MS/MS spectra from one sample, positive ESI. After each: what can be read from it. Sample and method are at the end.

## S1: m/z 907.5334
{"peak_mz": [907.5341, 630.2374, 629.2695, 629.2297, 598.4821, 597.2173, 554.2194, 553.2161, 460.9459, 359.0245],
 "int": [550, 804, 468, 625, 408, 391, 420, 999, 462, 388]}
Likely formula C55H72N4O6 ([M+Na]+, ion C55H72N4NaO6+). (p = 0.74). tR 10.9 min.

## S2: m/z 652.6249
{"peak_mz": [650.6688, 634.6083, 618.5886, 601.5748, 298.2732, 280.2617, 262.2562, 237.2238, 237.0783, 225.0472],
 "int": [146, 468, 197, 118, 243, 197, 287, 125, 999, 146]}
Ion formula probably C41H82NO4+. tR 10.7 min.

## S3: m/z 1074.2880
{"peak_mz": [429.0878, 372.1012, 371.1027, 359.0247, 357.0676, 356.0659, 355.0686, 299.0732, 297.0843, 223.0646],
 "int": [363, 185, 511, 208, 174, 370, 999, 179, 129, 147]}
Reads as siloxane background ion. (p = 0.95). tR 10.8 min.

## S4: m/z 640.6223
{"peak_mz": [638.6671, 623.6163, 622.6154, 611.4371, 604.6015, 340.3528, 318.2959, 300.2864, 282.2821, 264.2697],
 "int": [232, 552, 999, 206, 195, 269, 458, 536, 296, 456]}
Neutral losses: 2 H2O to 604.6015. Main product ions: 622.6154 C40H80NO3+, 604.6015 C40H78NO2+. Likely formula C40H81NO4 ([M+H]+, ion C40H82NO4+). tR 10.8 min.

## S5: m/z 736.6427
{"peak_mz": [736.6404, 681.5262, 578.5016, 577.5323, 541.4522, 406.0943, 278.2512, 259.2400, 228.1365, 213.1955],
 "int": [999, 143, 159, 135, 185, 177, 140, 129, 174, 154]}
Ion formula C43H87NNaO6+; adduct and structure open. Another ion of the same compound would help confirm this. tR 10.9 min.

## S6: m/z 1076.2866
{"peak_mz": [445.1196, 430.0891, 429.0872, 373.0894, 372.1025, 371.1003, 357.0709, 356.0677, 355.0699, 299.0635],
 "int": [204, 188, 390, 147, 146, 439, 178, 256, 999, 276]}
Reads as siloxane background ion. (p = 0.95). tR 10.7 min.

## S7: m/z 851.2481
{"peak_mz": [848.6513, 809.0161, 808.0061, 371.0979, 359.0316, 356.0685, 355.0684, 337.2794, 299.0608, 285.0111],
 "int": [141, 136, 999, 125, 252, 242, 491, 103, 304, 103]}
Ion formula probably C44H44NaO16+. This scan alone may not settle the call. tR 11.0 min.

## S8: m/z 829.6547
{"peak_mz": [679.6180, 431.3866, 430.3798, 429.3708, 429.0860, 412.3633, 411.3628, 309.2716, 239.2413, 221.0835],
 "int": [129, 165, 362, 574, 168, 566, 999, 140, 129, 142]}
Likely formula C51H88O8 ([M+H]+, ion C51H89O8+). This scan alone may not settle the call. (p = 0.71). tR 10.7 min.
Chance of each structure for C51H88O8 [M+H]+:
CCCCCCCCCCCCCCCC(=O)OCC1OC(OC2CCC3(C)C(=CC(=O)C4C3CCC3(C)C(C(C)CCC(CC)C(C)C)CCC43)C2)C(O)C(O)C1O: 0.26
not listed: 0.74

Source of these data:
Acquired on: maXis
Sample metadata: run type: blank; method: C18 reversed phase, ESI, maXis Q-TOF
Data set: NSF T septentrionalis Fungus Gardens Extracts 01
